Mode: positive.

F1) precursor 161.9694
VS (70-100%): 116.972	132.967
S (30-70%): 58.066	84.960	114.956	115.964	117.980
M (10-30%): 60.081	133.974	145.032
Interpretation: Reads as inorganic or metal-containing ion. RT = 167 s

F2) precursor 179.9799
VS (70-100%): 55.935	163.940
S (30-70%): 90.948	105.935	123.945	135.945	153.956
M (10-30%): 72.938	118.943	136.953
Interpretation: Reads as inorganic or metal-containing ion. RT = 203 s

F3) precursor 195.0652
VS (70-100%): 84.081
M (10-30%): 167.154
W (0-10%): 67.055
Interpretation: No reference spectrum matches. No confident formula. RT = 301 s

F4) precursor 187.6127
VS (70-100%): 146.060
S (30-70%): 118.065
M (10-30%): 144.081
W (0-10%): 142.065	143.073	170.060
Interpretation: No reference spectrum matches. No confident formula. RT = 301 s

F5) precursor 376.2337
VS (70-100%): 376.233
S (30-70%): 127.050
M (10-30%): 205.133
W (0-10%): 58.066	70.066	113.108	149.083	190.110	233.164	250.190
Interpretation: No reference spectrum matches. Ranked ion formulas (unconfirmed): C19H30N5O3+, score 0.22. By mass alone: 127.050 C5H7N2O2+, 113.108 C6H13N2+, 70.066 C4H8N+. Often a marker: 70.066 (proline immonium); isomers are possible. RT = 312 s

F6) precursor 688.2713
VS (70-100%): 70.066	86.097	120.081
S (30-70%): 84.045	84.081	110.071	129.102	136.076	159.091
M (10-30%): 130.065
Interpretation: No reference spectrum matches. No confident formula. By mass alone: 136.076 C8H10NO+, 130.065 C9H8N+, 129.102 C6H13N2O+, 120.081 C8H10N+, 110.071 C5H8N3+, 86.097 C5H12N+, 84.081 C5H10N+, 84.045 C4H6NO+, 70.066 C4H8N+. Often a marker: 136.076 (tyrosine immonium), 130.065 (indole methylene), 120.081 (phenylalanine immonium); isomers are possible. RT = 329 s

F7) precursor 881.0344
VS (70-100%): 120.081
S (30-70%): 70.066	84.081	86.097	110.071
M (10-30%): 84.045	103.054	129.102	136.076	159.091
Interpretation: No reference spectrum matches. No confident formula. By mass alone: 159.091 C10H11N2+, 136.076 C8H10NO+, 129.102 C6H13N2O+, 120.081 C8H10N+, 110.071 C5H8N3+, 103.054 C8H7+, 86.097 C5H12N+, 84.081 C5H10N+, 84.045 C4H6NO+, 70.066 C4H8N+. Often a marker: 120.081 (phenylalanine immonium), 110.071 (histidine immonium), 86.097 (leucine or isoleucine immonium); isomers are possible. RT = 332 s

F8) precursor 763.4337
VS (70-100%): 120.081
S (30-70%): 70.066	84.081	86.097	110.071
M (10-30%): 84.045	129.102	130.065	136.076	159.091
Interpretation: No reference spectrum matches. No confident formula. By mass alone: 136.076 C8H10NO+, 130.065 C9H8N+, 129.102 C6H13N2O+, 120.081 C8H10N+, 110.071 C5H8N3+, 86.097 C5H12N+, 84.081 C5H10N+, 84.045 C4H6NO+, 70.066 C4H8N+. Often a marker: 120.081 (phenylalanine immonium), 110.071 (histidine immonium), 86.097 (leucine or isoleucine immonium); isomers are possible. RT = 332 s

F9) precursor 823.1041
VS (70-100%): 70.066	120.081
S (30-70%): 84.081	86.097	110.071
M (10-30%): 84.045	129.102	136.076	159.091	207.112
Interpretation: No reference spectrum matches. No confident formula. By mass alone: 136.076 C8H10NO+, 129.102 C6H13N2O+, 120.081 C8H10N+, 110.071 C5H8N3+, 86.097 C5H12N+, 84.081 C5H10N+, 84.045 C4H6NO+, 70.066 C4H8N+. Often a marker: 136.076 (tyrosine immonium), 120.081 (phenylalanine immonium), 110.071 (histidine immonium); isomers are possible. RT = 333 s

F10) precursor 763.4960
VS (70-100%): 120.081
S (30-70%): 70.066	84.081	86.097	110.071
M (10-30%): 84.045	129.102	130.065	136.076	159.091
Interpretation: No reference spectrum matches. No confident formula. By mass alone: 136.076 C8H10NO+, 130.065 C9H8N+, 129.102 C6H13N2O+, 120.081 C8H10N+, 110.071 C5H8N3+, 86.097 C5H12N+, 84.081 C5H10N+, 84.045 C4H6NO+, 70.066 C4H8N+. Often a marker: 136.076 (tyrosine immonium), 120.081 (phenylalanine immonium), 110.071 (histidine immonium); isomers are possible. RT = 334 s

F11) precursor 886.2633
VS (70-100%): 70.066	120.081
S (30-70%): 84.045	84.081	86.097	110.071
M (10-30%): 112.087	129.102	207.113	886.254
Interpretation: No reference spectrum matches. No confident formula. By mass alone: 129.102 C6H13N2O+, 120.081 C8H10N+, 112.087 C5H10N3+, 110.071 C5H8N3+, 86.097 C5H12N+, 84.081 C5H10N+, 84.045 C4H6NO+, 70.066 C4H8N+. Often a marker: 120.081 (phenylalanine immonium), 110.071 (histidine immonium), 86.097 (leucine or isoleucine immonium); isomers are possible. RT = 334 s

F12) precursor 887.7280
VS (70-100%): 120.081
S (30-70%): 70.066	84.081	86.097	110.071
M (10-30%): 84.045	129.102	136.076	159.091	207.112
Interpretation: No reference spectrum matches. No confident formula. By mass alone: 159.091 C10H11N2+, 136.076 C8H10NO+, 129.102 C6H13N2O+, 120.081 C8H10N+, 110.071 C5H8N3+, 86.097 C5H12N+, 84.081 C5H10N+, 84.045 C4H6NO+, 70.066 C4H8N+. Often a marker: 159.091 (tryptophan immonium), 120.081 (phenylalanine immonium), 110.071 (histidine immonium); isomers are possible. RT = 344 s

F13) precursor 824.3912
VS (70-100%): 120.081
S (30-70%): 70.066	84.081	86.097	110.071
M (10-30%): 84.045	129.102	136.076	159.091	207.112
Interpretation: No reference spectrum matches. No confident formula. By mass alone: 136.076 C8H10NO+, 129.102 C6H13N2O+, 120.081 C8H10N+, 110.071 C5H8N3+, 86.097 C5H12N+, 84.081 C5H10N+, 84.045 C4H6NO+, 70.066 C4H8N+. Often a marker: 136.076 (tyrosine immonium), 120.081 (phenylalanine immonium), 110.071 (histidine immonium); isomers are possible. RT = 344 s

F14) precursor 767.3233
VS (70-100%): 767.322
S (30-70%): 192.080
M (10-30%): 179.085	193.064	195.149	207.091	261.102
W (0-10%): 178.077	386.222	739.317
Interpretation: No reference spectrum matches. No confident formula. RT = 349 s

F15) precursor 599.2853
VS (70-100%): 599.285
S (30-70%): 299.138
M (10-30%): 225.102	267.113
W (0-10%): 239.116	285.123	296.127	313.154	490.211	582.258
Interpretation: Ion C34H39N4O6+, likely [M+H]+ of C34H38N4O6; structure open. RT = 355 s

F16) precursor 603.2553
VS (70-100%): 603.254 [C31H35N6O7+ (precursor)]
S (30-70%): 192.080 [C14H10N+]
M (10-30%): 191.072	207.092 [C14H11N2+]	261.102 [C17H13N2O+]	575.249
W (0-10%): 178.077 [C14H10+•]	179.085 [C14H11+]	193.064 [C14H9O+]	384.206
Interpretation: Best ion formula, uncertain: C31H35N6O7+. RT = 358 s.
Ranked candidates for C31H34N6O7 [M+H]+: CCCCC1=NC2(CC=CC2)C(=O)N1Cc1ccc(-c2ccccc2-c2nnn(C3OC(C(=O)O)C(O)C(O)C3O)n2)cc1 (in silico): 10% | O=C(O)C1OC(n2nnc(-c3ccccc3-c3ccc(CN4C(=O)C5(CCCC5)N=C4CC4CC4)cc3)n2)C(O)C(O)C1O (in silico): 4% | something else: 86%

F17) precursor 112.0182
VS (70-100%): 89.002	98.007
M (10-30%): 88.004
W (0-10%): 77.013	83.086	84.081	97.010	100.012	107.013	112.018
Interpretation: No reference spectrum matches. No confident formula. RT = 359 s

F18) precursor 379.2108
VS (70-100%): 197.080 [C10H13O4+ (loss of C11H18O2)]
M (10-30%): 154.063 [C8H10O3+•]
W (0-10%): 136.052	151.075 [C9H11O2+]	169.085 [C9H13O3+]	182.057
Interpretation: Tentatively CCCCCCCCCC(=CC1=C(C)C(=O)C(OC)=C(OC)C1=O)C(=O)O (C21H30O6, [M+H]+). RT = 374 s.
Ranked candidates for C21H30O6 [M+H]+: CCCCCCCCCC(=CC1=C(C)C(=O)C(OC)=C(OC)C1=O)C(=O)O: 53% | something else: 47%

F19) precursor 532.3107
VS (70-100%): 121.101 [C9H13+]	303.232 [C20H31O2+]
S (30-70%): 81.070 [C6H9+]	95.086 [C7H11+]	109.101 [C8H13+]	135.117 [C10H15+]	191.179 [C14H23+]	321.243 [C20H33O3+]	339.267	356.295 [C24H38NO+ (loss of C2H8O9)]
Interpretation: Best ion formula, uncertain: C26H46NO10+. RT = 386 s

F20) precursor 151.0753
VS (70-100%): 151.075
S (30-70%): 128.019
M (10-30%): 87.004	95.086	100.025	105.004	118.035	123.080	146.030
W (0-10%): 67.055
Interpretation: Best ion formula, uncertain: C9H11O2+. RT = 402 s

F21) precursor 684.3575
VS (70-100%): 253.194	684.359 [C34H54NO13+ (precursor)]
S (30-70%): 119.085 [C9H11+]	145.101 [C11H13+]	271.205 [C19H27O+]	373.236	567.277
M (10-30%): 197.132 [C15H17+]	227.179 [C17H23+]	391.247
Interpretation: Ion C34H54NO13+, likely [M+NH4]+ of C34H50O13; structure open. RT = 403 s

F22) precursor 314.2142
VS (70-100%): 163.148 [C12H19+ (loss of C5H13NO2S)]	297.188 [C17H29O2S+ (loss of NH3)]
S (30-70%): 79.055 [C6H7+]	93.070 [C7H9+]	107.086 [C8H11+]	121.101 [C9H13+ (loss of C8H19NO2S)]	205.158	314.214 [C17H32NO2S+ (precursor)]
M (10-30%): 81.070 [C6H9+]	95.086 [C7H11+]
Interpretation: Best ion formula, uncertain: C17H32NO2S+. RT = 438 s

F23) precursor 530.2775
VS (70-100%): 414.298	432.310 [C26H42NO4+ (loss of H2O4S)]
M (10-30%): 76.040 [C2H6NO2+]	95.086 [C7H11+]	105.070 [C8H9+]	107.086 [C8H11+]	135.116 [C10H15+]	321.257	339.268 [C24H35O+ (loss of C2H9NO7S)]
W (0-10%): 81.070 [C6H9+]
Interpretation: Ion C26H44NO8S+, likely [M+H]+ of C26H43NO8S; structure open. Likely class: Steroids and steroid derivatives. RT = 438 s.
Ranked candidates for C26H43NO8S [M+H]+: CC(CCC(=O)NCC(=O)O)C1CCC2C3C(O)CC4CC(OS(=O)(=O)O)CCC4(C)C3CCC12C: 23% | glycochenodeoxycholic acid 7-sulfate, CC(CCC(=O)NCC(=O)O)C1CCC2C3C(OS(=O)(=O)O)CC4CC(O)CCC4(C)C3CCC12C: 10% | glycodeoxycholic acid 3-sulfate, CC(CCC(=O)NCC(=O)O)C1CCC2C3CCC4CC(OS(=O)(=O)O)CCC4(C)C3CC(O)C12C: 9% | something else: 58%

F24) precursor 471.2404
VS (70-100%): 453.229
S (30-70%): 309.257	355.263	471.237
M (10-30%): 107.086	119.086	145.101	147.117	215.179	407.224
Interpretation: Ion formula C24H39O7S+; adduct and structure open. RT = 441 s

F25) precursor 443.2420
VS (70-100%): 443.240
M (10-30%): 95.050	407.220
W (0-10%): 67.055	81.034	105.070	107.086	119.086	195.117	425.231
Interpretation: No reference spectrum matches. No confident formula. By mass alone: 119.086 C9H11+, 107.086 C8H11+, 105.070 C8H9+, 95.050 C6H7O+, 81.034 C5H5O+, 67.055 C5H7+. RT = 450 s

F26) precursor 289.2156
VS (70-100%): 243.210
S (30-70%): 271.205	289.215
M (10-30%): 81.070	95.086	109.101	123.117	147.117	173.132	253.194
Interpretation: Ion formula C19H29O2+; adduct and structure open. RT = 458 s

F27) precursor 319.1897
VS (70-100%): 165.091 [C10H13O2+ (loss of C9H14O2)]
S (30-70%): 301.179	319.190 [C19H27O4+ (precursor)]
M (10-30%): 149.096 [C10H13O+ (loss of C9H14O3)]	177.091 [C11H13O2+ (loss of C8H14O2)]	203.106 [C13H15O2+ (loss of C6H12O2)]	283.169
W (0-10%): 109.101 [C8H13+]	137.096 [C9H13O+ (loss of C10H14O3)]	189.091 [C12H13O2+ (loss of C7H14O2)]
Interpretation: Ion C19H27O4+, likely [M+H]+ of C19H26O4; structure open. RT = 463 s.
Ranked candidates for C19H26O4 [M+H]+: Cc1c(C)c2c(c(C)c1O)C=CC(C)(CCCC(C)C(=O)O)O2 (in silico): 12% | something else: 88%

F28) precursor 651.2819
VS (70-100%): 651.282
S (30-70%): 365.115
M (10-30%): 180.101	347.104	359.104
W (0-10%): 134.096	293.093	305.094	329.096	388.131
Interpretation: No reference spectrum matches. No confident formula. By mass alone: 134.096 C9H12N+. RT = 480 s

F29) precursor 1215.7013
VS (70-100%): 619.345
S (30-70%): 202.083	315.167 [C13H23N4O5+]
M (10-30%): 148.073 [C7H11NNaO+]
W (0-10%): 327.167 [C14H23N4O5+]
Interpretation: Best ion formula, uncertain: C66H96N8NaO12+. RT = 481 s

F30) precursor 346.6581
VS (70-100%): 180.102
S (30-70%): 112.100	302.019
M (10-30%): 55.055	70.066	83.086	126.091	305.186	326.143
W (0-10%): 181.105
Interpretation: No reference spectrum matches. No confident formula. By mass alone: 126.091 C7H12NO+, 83.086 C6H11+, 70.066 C4H8N+. RT = 481 s

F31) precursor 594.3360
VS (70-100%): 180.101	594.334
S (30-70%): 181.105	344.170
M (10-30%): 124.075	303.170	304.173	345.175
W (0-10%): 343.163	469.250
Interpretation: Tentatively Urobilinogen, CCC1=C(C)C(Cc2[nH]c(Cc3[nH]c(CC4NC(=O)C(C)=C4CC)c(C)c3CCC(=O)O)c(CCC(=O)O)c2C)NC1=O (C33H44N4O6, [M+H]+). Likely class: Tetrapyrroles and derivatives. What was isolated is the M+1 isotope of that ion. RT = 483 s

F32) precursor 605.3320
VS (70-100%): 194.117 [C11H16NO2+]
S (30-70%): 605.331 [C34H45N4O6+ (precursor)]
M (10-30%): 152.107 [C9H14NO+]	299.138	319.201
W (0-10%): 120.081 [C8H10N+]	162.091 [C10H12NO+]	271.143
Interpretation: Best ion formula, uncertain: C34H45N4O6+. A better scan would help confirm this. RT = 520 s

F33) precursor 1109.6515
VS (70-100%): 104.107 [C5H14NO+]	1109.650 [C56H100N2NaO14P2+ (precursor)]
S (30-70%): 507.247
M (10-30%): 60.081 [C3H10N+]	86.097 [C5H12N+]	146.981 [C2H5NaO4P+]
W (0-10%): 67.055	71.074	184.073	566.321
Interpretation: Best ion formula, uncertain: C56H100N2NaO14P2+. Likely class: Glycerophospholipids. RT = 613 s

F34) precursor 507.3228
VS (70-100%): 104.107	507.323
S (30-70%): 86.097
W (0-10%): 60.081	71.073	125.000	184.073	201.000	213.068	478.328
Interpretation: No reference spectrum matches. No confident formula. By mass alone: 104.107 C5H14NO+, 86.097 C5H12N+, 60.081 C3H10N+. Often a marker: 104.107 (choline); isomers are possible. RT = 651 s

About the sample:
Species: Homo sapiens
Study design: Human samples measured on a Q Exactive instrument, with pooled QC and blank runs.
Method: Q Exactive
Dataset: data grenoble-08-06-2020-blabla
